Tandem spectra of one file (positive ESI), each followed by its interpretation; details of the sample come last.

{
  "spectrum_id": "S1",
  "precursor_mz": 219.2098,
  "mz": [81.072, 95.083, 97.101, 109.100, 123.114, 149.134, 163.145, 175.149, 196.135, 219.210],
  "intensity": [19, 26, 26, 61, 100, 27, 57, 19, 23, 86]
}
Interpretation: Best ion formula, uncertain: C16H27+. Much of the strong signal is not assigned to this ion. Elutes at 403 s.

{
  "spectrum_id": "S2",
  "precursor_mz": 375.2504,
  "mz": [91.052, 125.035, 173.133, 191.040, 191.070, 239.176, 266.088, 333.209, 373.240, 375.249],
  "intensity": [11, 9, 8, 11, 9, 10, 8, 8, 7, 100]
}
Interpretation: Best ion formula, uncertain: C21H36NaO4+. This ion alone may not settle the call. Elutes at 403 s.

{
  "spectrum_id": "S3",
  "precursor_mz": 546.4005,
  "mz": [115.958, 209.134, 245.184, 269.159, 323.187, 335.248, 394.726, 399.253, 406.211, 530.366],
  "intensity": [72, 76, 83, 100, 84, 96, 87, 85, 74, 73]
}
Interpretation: Best ion formula, uncertain: C29H56NO8+. This spectrum alone may not be enough to confirm it. Much of the strong signal is not assigned to this ion. Elutes at 403 s.

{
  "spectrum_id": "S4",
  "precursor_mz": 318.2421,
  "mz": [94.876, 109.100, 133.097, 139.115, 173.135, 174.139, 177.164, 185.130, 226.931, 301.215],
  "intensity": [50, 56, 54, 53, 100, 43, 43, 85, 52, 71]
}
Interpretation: The ion is C20H32NO2+. Much of the strong signal is not assigned to this ion. Elutes at 404 s.

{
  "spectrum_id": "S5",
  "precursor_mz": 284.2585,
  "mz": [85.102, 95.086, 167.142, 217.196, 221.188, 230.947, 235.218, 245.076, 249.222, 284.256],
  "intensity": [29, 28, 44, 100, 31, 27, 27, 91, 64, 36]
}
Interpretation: Best ion formula, uncertain: C17H34NO2+. Much of the strong signal is not assigned to this ion. Elutes at 407 s.

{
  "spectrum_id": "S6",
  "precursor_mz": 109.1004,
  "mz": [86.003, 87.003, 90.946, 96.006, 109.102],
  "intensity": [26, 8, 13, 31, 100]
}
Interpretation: The ion is C8H13+. Possibly formed in the source. Elutes at 408 s.

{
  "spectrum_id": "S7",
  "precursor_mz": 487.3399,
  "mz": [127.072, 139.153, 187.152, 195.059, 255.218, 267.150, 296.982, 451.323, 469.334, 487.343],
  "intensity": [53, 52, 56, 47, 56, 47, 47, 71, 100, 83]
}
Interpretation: Best ion formula, uncertain: C30H47O5+. Much of the strong signal is not assigned to this ion. Elutes at 410 s.

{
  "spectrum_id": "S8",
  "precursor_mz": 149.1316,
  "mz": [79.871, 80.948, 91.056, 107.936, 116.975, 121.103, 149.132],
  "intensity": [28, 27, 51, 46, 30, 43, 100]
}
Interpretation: Best ion formula, uncertain: C11H17+. Possibly formed in the source. Elutes at 416 s.

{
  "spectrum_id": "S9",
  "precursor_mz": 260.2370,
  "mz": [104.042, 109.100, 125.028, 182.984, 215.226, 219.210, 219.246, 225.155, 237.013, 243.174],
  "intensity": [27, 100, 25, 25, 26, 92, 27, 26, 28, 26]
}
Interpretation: Best ion formula, uncertain: C18H30N+. Much of the strong signal is not assigned to this ion. Elutes at 416 s.

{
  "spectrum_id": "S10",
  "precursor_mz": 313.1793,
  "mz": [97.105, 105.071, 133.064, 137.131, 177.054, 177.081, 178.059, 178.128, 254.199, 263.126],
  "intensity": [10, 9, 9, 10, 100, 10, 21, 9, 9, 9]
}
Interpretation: Best ion formula, uncertain: C20H25O3+. Elutes at 418 s.
Possible structures for C20H24O3 [M+H]+ (probability): 0.19 7-[(2E)-3,7-dimethylocta-2,6-dienoxy]-4-methylchromen-2-one, CC(C)=CCCC(C)=CCOc1ccc2c(C)cc(=O)oc2c1; 0.81 not listed
Assigned peaks: 105.071 = C8H9+; 133.064 = C9H9O+; 137.131 = C10H17+; 177.054 = C10H9O3+

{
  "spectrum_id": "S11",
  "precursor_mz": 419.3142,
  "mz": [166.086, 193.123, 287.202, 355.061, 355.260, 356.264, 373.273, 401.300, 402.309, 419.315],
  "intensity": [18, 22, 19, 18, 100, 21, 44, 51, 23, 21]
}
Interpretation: Best ion formula, uncertain: C26H43O4+. Much of the strong signal is not assigned to this ion. Elutes at 418 s.

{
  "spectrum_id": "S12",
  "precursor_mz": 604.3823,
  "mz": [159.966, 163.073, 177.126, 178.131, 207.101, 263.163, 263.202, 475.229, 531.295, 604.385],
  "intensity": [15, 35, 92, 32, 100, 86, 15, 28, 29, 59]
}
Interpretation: [M+NH4]+ of C34H50O8; best candidate, uncertain: Cc1cc(CCC(=O)OCCOCCOCCOC(=O)CCc2cc(C)c(O)c(C(C)(C)C)c2)cc(C(C)(C)C)c1O. Elutes at 418 s.
Possible structures for C34H50O8 [M+NH4]+ (probability): 0.60 Cc1cc(CCC(=O)OCCOCCOCCOC(=O)CCc2cc(C)c(O)c(C(C)(C)C)c2)cc(C(C)(C)C)c1O; 0.40 not listed
Assigned peaks: 177.126 = C12H17O+; 207.101 = C12H15O3+; 263.163 = C16H23O3+; 263.202 = C17H27O2+; 475.229 = C26H35O8+; 531.295 = C30H43O8+; 604.385 = C34H54NO8+ precursor

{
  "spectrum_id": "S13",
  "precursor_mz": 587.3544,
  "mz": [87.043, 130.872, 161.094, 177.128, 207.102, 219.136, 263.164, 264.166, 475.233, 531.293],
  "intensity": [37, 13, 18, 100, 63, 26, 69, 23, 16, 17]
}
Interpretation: Best ion formula, uncertain: C34H51O8+. This ion alone may not settle the call. Elutes at 418 s.
Assigned peaks: 87.043 = C4H7O2+; 177.128 = C12H17O+; 207.102 = C12H15O3+; 219.136 = C14H19O2+; 263.164 = C16H23O3+; 475.233 = C26H35O8+; 531.293 = C30H43O8+

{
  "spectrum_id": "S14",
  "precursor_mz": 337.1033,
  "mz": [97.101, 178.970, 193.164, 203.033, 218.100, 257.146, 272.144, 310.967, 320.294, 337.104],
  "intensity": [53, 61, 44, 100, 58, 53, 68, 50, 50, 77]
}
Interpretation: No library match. No confident formula. Losses from the precursor: SO3 to 257.146. Low-mass fragments fit 97.101 C7H13+. Elutes at 421 s.

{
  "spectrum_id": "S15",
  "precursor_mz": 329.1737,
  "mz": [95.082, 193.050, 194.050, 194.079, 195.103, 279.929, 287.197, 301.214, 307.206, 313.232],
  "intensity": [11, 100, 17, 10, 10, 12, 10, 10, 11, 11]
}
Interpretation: Best ion formula, uncertain: C18H26NaO4+. This ion alone may not settle the call. Elutes at 425 s.
Assigned peaks: 193.050 = C10H9O4+; 195.103 = C11H15O3+

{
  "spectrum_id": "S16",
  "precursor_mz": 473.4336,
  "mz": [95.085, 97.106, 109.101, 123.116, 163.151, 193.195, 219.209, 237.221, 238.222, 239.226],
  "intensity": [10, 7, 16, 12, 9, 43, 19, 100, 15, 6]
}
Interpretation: Best ion formula, uncertain: C32H57O2+. This scan alone may not settle the call. Elutes at 427 s.
Assigned peaks: 95.085 = C7H11+; 109.101 = C8H13+; 123.116 = C9H15+; 193.195 = C14H25+; 219.209 = C16H27+; 237.221 = C16H29O+

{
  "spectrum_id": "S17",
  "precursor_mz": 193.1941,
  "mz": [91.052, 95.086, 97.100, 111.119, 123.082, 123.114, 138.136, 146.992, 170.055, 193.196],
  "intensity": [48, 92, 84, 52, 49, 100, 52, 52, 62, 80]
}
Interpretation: Best ion formula, uncertain: C14H25+. This scan alone may not settle the call. Much of the strong signal is not assigned to this ion. Elutes at 428 s.

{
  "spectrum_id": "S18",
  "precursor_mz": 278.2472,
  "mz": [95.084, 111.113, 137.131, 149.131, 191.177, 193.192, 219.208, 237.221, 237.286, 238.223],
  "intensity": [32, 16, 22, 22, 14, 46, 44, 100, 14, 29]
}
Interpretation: Best ion formula, uncertain: C18H32NO+. Elutes at 428 s.
Assigned peaks: 95.084 = C7H11+; 137.131 = C10H17+; 149.131 = C11H17+; 237.221 = C16H29O+

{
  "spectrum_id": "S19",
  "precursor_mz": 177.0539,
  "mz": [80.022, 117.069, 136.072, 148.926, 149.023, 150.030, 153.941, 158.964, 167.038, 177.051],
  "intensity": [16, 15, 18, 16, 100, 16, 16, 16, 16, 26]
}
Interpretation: The ion is C10H9O3+. This scan alone may not settle the call. Elutes at 429 s.

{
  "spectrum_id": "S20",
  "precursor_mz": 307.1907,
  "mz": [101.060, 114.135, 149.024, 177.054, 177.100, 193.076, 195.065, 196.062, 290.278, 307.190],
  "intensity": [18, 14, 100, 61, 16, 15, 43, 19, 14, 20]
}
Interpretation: Likely formula C18H26O4 ([M+H]+, ion C18H27O4+). Elutes at 429 s.
Possible structures for C18H26O4 [M+H]+ (probability): 0.11 Ethyl decyl phthalate, CCCCCCCCOC(=O)c1ccccc1C(=O)OCC; 0.03 1-O-ethyl 2-O-octan-3-yl benzene-1,2-dicarboxylate, CCCCCC(CC)OC(=O)c1ccccc1C(=O)OCC; 0.86 not listed
Assigned peaks: 101.060 = C5H9O2+; 149.024 = C8H5O3+; 177.054 = C10H9O3+; 195.065 = C10H11O4+; 307.190 = C18H27O4+ precursor

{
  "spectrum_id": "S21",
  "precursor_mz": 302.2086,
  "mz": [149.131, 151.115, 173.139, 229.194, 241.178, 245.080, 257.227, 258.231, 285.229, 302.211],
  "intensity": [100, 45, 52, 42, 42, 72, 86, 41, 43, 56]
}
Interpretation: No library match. No confident formula. Elutes at 432 s.

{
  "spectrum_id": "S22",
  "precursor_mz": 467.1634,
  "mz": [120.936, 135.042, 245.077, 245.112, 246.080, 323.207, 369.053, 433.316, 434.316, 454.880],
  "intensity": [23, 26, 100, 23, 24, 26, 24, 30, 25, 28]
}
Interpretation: Best ion formula, uncertain: C24H28NaO8+. This ion alone may not settle the call. Much of the strong signal is not assigned to this ion. Elutes at 438 s.

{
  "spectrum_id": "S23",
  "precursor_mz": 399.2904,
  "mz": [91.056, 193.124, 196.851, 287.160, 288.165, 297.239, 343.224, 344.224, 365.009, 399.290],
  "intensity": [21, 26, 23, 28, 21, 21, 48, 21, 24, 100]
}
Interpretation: Best ion formula, uncertain: C26H39O3+. Much of the strong signal is not assigned to this ion. Elutes at 443 s.

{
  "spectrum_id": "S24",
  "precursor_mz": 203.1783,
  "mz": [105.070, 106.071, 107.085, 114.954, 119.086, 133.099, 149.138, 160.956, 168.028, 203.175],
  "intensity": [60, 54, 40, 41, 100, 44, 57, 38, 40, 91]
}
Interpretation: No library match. No confident formula. Low-mass fragments fit 119.086 C9H11+, 105.070 C8H9+. Elutes at 447 s.

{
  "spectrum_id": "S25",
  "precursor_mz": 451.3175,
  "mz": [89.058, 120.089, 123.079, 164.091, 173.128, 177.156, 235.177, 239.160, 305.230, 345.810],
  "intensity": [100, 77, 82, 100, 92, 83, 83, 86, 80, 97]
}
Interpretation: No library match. No confident formula. Low-mass fragments fit 89.058 C4H9O2+. Often a marker: 89.058 (polyethylene glycol unit); isomers are possible. Elutes at 449 s.

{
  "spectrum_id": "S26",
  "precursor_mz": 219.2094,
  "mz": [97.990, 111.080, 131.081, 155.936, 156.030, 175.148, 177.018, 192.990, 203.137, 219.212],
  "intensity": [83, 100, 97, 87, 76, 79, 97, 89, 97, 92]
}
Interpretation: Best ion formula, uncertain: C16H27+. This scan alone may not settle the call. Much of the strong signal is not assigned to this ion. Elutes at 449 s.

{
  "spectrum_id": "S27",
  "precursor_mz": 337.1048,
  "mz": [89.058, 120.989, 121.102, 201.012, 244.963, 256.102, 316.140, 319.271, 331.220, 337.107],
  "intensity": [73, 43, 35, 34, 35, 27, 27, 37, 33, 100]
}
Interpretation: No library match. No confident formula. Low-mass fragments fit 121.102 C9H13+, 89.058 C4H9O2+. Often a marker: 89.058 (polyethylene glycol unit); isomers are possible. Elutes at 452 s.

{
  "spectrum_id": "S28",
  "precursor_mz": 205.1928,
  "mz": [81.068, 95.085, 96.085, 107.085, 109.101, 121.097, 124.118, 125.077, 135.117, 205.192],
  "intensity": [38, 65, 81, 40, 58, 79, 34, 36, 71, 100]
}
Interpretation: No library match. No confident formula. Elutes at 453 s.

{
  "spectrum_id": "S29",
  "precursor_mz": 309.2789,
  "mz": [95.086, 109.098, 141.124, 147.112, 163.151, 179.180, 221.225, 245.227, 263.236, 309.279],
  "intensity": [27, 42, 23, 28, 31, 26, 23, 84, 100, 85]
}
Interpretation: Probably FA 18:2 ethyl ester, C20H36O2, as [M+H]+. Much of the strong signal is not assigned to this ion. Elutes at 454 s.

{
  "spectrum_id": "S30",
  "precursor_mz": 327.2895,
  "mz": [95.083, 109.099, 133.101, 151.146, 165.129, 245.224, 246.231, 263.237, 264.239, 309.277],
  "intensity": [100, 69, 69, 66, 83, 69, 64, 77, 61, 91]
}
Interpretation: Best ion formula, uncertain: C20H39O3+. Much of the strong signal is not assigned to this ion. Elutes at 454 s.

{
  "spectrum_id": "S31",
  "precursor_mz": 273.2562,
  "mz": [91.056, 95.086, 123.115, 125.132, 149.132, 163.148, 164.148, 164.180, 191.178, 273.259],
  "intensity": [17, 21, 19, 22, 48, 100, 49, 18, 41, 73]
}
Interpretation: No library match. No confident formula. Low-mass fragments fit 125.132 C9H17+, 95.086 C7H11+. Elutes at 458 s.

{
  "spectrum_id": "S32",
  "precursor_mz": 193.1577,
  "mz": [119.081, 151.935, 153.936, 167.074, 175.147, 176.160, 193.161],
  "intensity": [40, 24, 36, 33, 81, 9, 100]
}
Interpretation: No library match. No confident formula. Losses from the precursor: H2O to 175.147. Elutes at 465 s.

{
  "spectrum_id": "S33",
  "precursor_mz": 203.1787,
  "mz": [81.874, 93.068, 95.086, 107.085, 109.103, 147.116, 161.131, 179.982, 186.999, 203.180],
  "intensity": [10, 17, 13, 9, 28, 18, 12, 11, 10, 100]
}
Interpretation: Best ion formula, uncertain: C15H23+. Elutes at 467 s.

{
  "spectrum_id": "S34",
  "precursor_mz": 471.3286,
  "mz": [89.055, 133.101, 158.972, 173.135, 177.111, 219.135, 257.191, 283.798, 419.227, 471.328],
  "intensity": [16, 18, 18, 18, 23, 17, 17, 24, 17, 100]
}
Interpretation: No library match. No confident formula. Low-mass fragments fit 133.101 C10H13+. Elutes at 468 s.

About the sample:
Study organism: Homo sapiens
MS platform: maXis
Sample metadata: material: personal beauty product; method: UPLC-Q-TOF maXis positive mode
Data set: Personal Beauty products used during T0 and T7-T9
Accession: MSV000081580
